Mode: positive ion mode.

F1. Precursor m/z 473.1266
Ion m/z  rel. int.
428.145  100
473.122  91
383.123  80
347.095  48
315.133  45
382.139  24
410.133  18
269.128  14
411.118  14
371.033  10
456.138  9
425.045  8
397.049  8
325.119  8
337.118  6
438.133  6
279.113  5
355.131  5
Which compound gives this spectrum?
Candidate ion formulas, none certain: C23H20F3N4O2S+, score 0.19. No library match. Retention time: 1.9 min.

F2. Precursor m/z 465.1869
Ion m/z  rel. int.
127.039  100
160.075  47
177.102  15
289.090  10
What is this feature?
Tentative composition C22H29N2O9+. Another ion of the same compound would help confirm this. Estimated probability 0.82. Retention time: 1.9 min.

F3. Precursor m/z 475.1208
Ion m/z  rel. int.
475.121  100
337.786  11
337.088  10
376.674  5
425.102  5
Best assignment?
Ion formula C21H24NaO11+; adduct and structure open. Another ion of the same compound would help confirm this. Retention time: 2.5 min.

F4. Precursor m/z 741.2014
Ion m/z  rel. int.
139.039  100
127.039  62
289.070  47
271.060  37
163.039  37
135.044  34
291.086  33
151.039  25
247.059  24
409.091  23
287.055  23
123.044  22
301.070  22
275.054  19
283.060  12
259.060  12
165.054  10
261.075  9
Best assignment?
Peaks explained: 139.039 C7H7O3+, 127.039 C6H7O3+. C36H37O17+; most likely C36H36O17 as [M+H]+. No structure assigned. Estimated probability 0.99. Retention time: 3.0 min.
Possible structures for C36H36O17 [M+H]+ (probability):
- 7-O-Glucopyranosylcatechin-(4alpha->8)-catechin, OCC1OC(Oc2cc(O)c3c(c2)OC(c2ccc(O)c(O)c2)C(O)C3c2c(O)cc(O)c3c2OC(c2ccc(O)c(O)c2)C(O)C3)C(O)C(O)C1O 6%
- OCC1OC(OC2C(c3ccc(O)c(O)c3)Oc3cc(O)cc(O)c3C2c2c(O)cc(O)c3c2OC(c2ccc(O)c(O)c2)C(O)C3)C(O)C(O)C1O 5%
- none of these 89%

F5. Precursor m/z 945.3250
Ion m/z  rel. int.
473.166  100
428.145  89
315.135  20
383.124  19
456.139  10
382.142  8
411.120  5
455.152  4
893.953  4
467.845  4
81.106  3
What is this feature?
C44H49N8O16+; most likely C22H24N4O8 as [2M+H]+. No structure assigned. Another ion of the same compound would help confirm this. Estimated probability 0.84. Retention time: 3.2 min.

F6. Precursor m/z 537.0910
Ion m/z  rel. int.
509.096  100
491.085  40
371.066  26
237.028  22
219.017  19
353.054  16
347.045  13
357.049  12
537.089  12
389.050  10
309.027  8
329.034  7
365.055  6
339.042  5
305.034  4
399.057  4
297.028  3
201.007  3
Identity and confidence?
Neutral losses: CO to 509.096, CH2O2 to 491.085. Candidate ion formulas, none certain: C23H22ClN2O11+, score 0.15. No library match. Retention time: 3.3 min.

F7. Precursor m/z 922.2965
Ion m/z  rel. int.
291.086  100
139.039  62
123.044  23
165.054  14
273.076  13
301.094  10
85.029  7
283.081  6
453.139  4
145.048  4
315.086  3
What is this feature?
C42H52NO22+; most likely C21H24O11 as [2M+NH4]+. No structure assigned. Another ion of the same compound would help confirm this. Estimated probability 0.80. Retention time: 3.3 min.

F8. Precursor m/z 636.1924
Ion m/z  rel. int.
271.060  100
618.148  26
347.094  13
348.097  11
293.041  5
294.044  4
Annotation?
Tentative composition C29H34NO15+. Estimated probability 0.64. Retention time: 3.5 min.

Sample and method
Organism or sample type: Malvaviscus arboreus
MS platform: Orbitrap Fusion
Setting: botanical garden, adult live plants
Material: flower
Dataset: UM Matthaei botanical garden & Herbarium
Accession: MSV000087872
